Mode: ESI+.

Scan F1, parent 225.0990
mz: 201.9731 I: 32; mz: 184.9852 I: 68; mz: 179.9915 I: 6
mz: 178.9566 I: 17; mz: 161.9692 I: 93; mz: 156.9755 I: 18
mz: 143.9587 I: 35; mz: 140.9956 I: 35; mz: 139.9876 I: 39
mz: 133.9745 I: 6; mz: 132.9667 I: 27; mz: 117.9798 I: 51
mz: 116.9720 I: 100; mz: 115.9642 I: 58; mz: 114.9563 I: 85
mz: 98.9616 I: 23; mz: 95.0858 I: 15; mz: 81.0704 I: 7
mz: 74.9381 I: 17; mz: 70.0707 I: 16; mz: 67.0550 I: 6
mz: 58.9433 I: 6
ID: Likely inorganic or metal-containing ion. This scan alone may not settle the call. Estimated probability 0.78. Retention 542 s.

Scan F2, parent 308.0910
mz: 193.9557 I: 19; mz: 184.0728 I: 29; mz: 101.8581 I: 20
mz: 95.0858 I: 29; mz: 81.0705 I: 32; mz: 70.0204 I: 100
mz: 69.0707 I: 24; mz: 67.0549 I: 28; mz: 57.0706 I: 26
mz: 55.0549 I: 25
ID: Tentative composition C18H14NO4+. This scan alone may not settle the call. Retention 542 s.

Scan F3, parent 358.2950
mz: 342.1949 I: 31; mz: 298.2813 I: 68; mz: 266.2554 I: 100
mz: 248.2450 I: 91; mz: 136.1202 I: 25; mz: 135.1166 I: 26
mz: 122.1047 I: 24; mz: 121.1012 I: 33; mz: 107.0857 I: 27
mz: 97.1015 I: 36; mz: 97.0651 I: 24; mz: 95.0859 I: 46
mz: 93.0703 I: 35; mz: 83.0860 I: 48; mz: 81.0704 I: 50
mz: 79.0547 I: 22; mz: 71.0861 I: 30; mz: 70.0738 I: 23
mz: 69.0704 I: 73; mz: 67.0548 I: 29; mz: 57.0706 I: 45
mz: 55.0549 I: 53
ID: Composition C20H40NO4+; not identified further. This scan alone may not settle the call. Estimated probability 0.94. Retention 542 s.
Peak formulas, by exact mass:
  55.0549 = C4H7+
  57.0706 = C4H9+
  67.0548 = C5H7+
  69.0704 = C5H9+
  71.0861 = C5H11+
  79.0547 = C6H7+
  81.0704 = C6H9+
  83.0860 = C6H11+
  93.0703 = C7H9+
  95.0859 = C7H11+
  97.0651 = C6H9O+
  97.1015 = C7H13+
  107.0857 = C8H11+
  121.1012 = C9H13+
  135.1166 = C10H15+

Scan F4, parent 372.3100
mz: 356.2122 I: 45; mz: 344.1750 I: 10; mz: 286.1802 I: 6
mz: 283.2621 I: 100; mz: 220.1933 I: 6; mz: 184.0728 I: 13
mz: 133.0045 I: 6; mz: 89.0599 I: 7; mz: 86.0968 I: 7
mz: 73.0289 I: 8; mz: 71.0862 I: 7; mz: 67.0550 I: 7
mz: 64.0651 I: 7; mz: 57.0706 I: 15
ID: Tentative composition C21H42NO4+. Estimated probability 0.72. Retention 542 s.
Peak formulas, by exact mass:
  57.0706 = C4H9+
  67.0550 = C5H7+
  71.0862 = C5H11+
  73.0289 = C3H5O2+
  86.0968 = C5H12N+
  283.2621 = C18H35O2+ loss of C3H7NO2

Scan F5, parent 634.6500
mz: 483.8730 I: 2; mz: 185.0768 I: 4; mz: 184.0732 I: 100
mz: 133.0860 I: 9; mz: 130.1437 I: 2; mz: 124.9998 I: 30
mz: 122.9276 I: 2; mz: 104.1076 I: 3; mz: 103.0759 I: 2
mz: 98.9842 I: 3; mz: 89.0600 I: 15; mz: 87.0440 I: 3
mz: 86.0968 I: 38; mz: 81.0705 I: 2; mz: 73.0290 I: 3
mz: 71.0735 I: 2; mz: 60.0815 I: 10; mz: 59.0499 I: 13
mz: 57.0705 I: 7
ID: Fragments with one fitting formula: 89.0600 C4H9O2+, 86.0968 C5H12N+, 60.0815 C3H10N+, 59.0499 C3H7O+, 57.0705 C4H9+. Formula: undetermined. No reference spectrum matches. Retention 543 s.

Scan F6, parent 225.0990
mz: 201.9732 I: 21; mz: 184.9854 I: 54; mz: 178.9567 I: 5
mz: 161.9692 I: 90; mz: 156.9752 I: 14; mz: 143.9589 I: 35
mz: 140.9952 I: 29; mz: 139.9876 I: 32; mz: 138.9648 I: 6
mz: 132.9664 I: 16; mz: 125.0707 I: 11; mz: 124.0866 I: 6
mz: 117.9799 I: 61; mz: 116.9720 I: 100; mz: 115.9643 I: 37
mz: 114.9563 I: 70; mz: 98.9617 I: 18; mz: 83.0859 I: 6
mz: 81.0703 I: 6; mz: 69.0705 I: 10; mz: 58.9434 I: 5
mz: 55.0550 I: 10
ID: Likely inorganic or metal-containing ion. This scan alone may not settle the call. Estimated probability 0.78. Retention 543 s.

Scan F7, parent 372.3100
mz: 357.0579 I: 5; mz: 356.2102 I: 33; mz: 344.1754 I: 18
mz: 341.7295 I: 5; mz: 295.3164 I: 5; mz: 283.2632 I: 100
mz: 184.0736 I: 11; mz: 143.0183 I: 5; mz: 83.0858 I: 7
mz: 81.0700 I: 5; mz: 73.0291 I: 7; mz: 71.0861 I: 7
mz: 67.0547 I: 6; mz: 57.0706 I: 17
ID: Tentative composition C21H42NO4+. Estimated probability 0.72. Retention 543 s.
Peak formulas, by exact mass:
  57.0706 = C4H9+
  67.0547 = C5H7+
  71.0861 = C5H11+
  73.0291 = C3H5O2+
  81.0700 = C6H9+
  83.0858 = C6H11+
  283.2632 = C18H35O2+ loss of C3H7NO2

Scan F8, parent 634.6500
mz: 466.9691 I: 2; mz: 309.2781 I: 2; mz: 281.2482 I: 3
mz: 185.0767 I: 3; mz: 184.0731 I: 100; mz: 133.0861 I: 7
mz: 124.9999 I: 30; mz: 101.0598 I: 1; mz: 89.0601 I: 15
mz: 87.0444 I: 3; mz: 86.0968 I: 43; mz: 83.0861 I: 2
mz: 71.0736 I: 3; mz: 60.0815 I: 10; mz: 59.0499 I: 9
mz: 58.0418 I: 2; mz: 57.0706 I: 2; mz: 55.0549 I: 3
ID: Fragments with one fitting formula: 89.0601 C4H9O2+, 86.0968 C5H12N+, 60.0815 C3H10N+, 59.0499 C3H7O+. Possible markers: 89.0601 (polyethylene glycol unit). Formula: undetermined. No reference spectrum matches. Retention 544 s.

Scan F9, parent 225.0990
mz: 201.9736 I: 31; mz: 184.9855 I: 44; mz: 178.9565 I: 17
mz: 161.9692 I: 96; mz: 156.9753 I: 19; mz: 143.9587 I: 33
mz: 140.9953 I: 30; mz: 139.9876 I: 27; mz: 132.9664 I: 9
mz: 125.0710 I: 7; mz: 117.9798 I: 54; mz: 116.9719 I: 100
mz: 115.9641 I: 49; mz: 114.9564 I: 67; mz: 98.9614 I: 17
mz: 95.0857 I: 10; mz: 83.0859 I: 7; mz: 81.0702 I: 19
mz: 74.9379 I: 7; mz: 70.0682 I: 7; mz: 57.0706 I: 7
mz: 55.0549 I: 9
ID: Likely inorganic or metal-containing ion. This scan alone may not settle the call. Estimated probability 0.78. Retention 544 s.

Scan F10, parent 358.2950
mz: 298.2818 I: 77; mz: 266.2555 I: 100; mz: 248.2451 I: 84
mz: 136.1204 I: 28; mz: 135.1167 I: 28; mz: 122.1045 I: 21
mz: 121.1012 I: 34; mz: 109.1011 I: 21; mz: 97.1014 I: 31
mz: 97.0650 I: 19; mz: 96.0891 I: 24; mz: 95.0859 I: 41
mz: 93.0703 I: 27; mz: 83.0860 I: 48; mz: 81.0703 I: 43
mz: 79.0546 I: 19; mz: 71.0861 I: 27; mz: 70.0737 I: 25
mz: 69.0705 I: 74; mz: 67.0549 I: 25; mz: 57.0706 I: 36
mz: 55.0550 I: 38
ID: Composition C20H40NO4+; not identified further. This scan alone may not settle the call. Estimated probability 0.92. Retention 544 s.
Peak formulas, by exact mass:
  55.0550 = C4H7+
  57.0706 = C4H9+
  67.0549 = C5H7+
  69.0705 = C5H9+
  71.0861 = C5H11+
  79.0546 = C6H7+
  81.0703 = C6H9+
  83.0860 = C6H11+
  93.0703 = C7H9+
  95.0859 = C7H11+
  97.0650 = C6H9O+
  97.1014 = C7H13+
  109.1011 = C8H13+
  121.1012 = C9H13+
  135.1167 = C10H15+

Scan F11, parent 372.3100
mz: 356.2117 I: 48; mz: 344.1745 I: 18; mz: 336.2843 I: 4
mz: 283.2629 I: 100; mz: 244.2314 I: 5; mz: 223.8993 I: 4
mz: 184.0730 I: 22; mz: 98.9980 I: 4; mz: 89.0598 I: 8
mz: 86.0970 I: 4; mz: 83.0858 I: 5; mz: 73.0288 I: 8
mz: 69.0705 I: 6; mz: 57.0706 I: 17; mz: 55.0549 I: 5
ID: Tentative composition C21H42NO4+. This scan alone may not settle the call. Estimated probability 0.70. Retention 544 s.
Peak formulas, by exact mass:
  55.0549 = C4H7+
  57.0706 = C4H9+
  69.0705 = C5H9+
  73.0288 = C3H5O2+
  83.0858 = C6H11+
  283.2629 = C18H35O2+ loss of C3H7NO2

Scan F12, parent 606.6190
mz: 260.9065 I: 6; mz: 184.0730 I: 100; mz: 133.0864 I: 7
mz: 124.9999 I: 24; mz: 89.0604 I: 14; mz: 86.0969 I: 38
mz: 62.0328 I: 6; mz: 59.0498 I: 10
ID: Fragments with one fitting formula: 89.0604 C4H9O2+, 86.0969 C5H12N+, 59.0498 C3H7O+. Formula: undetermined. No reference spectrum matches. Retention 545 s.

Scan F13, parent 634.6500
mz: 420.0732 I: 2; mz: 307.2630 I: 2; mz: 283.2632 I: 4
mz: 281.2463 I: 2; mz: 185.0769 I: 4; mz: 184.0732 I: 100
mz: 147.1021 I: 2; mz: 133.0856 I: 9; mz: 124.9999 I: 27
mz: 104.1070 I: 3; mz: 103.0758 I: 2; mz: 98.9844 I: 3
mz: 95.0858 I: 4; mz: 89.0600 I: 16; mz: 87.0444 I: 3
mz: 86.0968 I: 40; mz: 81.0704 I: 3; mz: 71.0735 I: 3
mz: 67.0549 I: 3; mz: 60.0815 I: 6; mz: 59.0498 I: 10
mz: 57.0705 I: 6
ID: Fragments with one fitting formula: 89.0600 C4H9O2+, 86.0968 C5H12N+, 60.0815 C3H10N+, 59.0498 C3H7O+, 57.0705 C4H9+. Possible markers: 89.0600 (polyethylene glycol unit). Formula: undetermined. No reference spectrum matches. Retention 545 s.

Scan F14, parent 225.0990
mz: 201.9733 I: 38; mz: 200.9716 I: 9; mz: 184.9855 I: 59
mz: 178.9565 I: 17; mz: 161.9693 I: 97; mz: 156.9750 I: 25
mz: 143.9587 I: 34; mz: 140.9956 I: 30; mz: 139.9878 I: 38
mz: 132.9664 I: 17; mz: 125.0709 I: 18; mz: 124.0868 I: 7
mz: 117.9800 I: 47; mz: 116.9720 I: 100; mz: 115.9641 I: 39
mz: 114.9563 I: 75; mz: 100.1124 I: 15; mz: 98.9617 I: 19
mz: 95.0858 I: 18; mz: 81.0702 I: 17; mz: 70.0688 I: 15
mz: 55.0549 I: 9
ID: Likely inorganic or metal-containing ion. This scan alone may not settle the call. Estimated probability 0.78. Retention 545 s.

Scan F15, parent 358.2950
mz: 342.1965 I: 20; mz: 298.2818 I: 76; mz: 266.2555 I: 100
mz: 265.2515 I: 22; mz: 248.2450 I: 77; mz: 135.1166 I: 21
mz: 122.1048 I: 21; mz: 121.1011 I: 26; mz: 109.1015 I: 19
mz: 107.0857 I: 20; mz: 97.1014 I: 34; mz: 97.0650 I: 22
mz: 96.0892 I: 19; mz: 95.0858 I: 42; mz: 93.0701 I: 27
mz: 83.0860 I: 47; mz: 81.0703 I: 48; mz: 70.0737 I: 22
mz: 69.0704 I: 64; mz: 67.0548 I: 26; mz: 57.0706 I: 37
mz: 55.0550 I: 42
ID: Composition C20H40NO4+; not identified further. This scan alone may not settle the call. Estimated probability 0.91. Retention 546 s.
Peak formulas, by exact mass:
  55.0550 = C4H7+
  57.0706 = C4H9+
  67.0548 = C5H7+
  69.0704 = C5H9+
  81.0703 = C6H9+
  83.0860 = C6H11+
  93.0701 = C7H9+
  95.0858 = C7H11+
  97.0650 = C6H9O+
  97.1014 = C7H13+
  107.0857 = C8H11+
  109.1015 = C8H13+
  121.1011 = C9H13+
  135.1166 = C10H15+
  265.2515 = C18H33O+ loss of C2H7NO3

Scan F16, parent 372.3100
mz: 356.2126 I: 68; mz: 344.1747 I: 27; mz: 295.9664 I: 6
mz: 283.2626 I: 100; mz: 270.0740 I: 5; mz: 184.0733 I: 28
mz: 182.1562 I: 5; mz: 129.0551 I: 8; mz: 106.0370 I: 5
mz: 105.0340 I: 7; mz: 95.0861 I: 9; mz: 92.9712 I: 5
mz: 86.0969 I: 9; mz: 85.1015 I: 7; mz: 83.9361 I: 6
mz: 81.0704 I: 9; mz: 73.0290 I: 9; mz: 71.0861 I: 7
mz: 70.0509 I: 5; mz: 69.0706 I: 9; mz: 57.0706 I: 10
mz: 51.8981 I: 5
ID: Tentative composition C21H42NO4+. This scan alone may not settle the call. Retention 546 s.

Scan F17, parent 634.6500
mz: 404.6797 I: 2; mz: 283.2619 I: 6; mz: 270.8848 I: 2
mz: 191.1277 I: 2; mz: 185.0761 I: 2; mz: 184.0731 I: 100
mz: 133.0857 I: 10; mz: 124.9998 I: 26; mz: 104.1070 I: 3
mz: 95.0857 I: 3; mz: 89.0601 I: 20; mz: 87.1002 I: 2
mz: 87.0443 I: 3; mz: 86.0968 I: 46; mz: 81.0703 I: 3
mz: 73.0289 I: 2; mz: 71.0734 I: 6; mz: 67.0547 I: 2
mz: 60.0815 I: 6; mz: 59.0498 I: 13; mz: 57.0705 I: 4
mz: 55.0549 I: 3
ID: Fragments with one fitting formula: 89.0601 C4H9O2+, 86.0968 C5H12N+, 60.0815 C3H10N+, 59.0498 C3H7O+. Possible markers: 89.0601 (polyethylene glycol unit). Formula: undetermined. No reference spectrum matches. Retention 546 s.

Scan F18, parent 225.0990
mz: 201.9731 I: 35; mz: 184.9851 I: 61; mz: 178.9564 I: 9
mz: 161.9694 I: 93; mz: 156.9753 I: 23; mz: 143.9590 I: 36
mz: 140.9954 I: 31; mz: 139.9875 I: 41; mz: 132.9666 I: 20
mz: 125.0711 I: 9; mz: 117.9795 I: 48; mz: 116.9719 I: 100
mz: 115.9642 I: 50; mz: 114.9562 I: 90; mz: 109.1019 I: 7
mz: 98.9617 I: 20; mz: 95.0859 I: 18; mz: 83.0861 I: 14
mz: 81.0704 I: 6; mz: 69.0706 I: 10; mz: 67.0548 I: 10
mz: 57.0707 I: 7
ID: Likely inorganic or metal-containing ion. This scan alone may not settle the call. Estimated probability 0.78. Retention 546 s.

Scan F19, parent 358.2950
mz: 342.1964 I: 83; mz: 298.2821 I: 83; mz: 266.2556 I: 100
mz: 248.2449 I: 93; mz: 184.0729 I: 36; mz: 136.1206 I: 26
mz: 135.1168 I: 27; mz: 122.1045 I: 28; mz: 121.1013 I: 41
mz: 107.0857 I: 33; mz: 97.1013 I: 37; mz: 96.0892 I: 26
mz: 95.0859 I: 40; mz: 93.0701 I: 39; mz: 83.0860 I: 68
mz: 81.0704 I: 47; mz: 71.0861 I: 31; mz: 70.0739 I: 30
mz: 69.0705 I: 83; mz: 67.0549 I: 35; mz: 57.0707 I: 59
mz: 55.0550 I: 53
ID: Fragments with one fitting formula: 121.1013 C9H13+, 107.0857 C8H11+, 97.1013 C7H13+, 95.0859 C7H11+, 93.0701 C7H9+, 83.0860 C6H11+, 81.0704 C6H9+, 71.0861 C5H11+, 69.0705 C5H9+, 67.0549 C5H7+, 57.0707 C4H9+, 55.0550 C4H7+. Formula: undetermined. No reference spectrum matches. Retention 547 s.

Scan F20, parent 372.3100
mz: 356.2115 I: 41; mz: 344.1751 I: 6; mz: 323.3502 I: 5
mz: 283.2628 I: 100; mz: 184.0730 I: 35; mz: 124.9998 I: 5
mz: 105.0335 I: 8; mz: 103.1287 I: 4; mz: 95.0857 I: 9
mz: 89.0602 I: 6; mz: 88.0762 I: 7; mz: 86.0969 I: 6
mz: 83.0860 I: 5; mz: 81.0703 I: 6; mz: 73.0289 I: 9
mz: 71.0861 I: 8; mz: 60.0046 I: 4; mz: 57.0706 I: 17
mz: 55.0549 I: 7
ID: Fragments with one fitting formula: 95.0857 C7H11+, 89.0602 C4H9O2+, 88.0762 C4H10NO+, 86.0969 C5H12N+, 81.0703 C6H9+, 73.0289 C3H5O2+, 71.0861 C5H11+, 57.0706 C4H9+, 55.0549 C4H7+. Formula: undetermined. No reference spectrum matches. Retention 547 s.

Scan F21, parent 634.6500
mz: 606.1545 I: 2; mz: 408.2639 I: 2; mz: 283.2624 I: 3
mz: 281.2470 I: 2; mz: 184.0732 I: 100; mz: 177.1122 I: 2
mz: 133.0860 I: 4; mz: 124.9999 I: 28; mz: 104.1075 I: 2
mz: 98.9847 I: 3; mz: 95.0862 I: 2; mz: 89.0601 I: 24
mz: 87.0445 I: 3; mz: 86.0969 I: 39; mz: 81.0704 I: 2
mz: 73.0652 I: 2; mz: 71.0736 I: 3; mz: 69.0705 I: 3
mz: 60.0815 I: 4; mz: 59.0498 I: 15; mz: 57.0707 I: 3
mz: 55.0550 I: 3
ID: Fragments with one fitting formula: 89.0601 C4H9O2+, 86.0969 C5H12N+, 59.0498 C3H7O+. Possible markers: 89.0601 (polyethylene glycol unit). Formula: undetermined. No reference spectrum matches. Retention 547 s.

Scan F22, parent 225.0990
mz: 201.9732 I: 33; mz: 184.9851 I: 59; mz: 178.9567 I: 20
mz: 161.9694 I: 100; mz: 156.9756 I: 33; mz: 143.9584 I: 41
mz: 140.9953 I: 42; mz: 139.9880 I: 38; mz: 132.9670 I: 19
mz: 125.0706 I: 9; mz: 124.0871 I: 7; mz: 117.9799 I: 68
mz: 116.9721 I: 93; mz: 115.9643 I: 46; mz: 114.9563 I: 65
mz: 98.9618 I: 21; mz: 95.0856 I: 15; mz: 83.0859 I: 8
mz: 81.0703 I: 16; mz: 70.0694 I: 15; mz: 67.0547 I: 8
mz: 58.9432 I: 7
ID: Likely inorganic or metal-containing ion. This scan alone may not settle the call. Estimated probability 0.78. Retention 548 s.

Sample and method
Instrument: Q Exactive
Preparation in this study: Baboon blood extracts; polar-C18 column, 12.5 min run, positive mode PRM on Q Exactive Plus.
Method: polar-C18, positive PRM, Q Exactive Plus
Run type: pooled QC
Title: Massive UTEP BB Pos PRM 04192019
Accession: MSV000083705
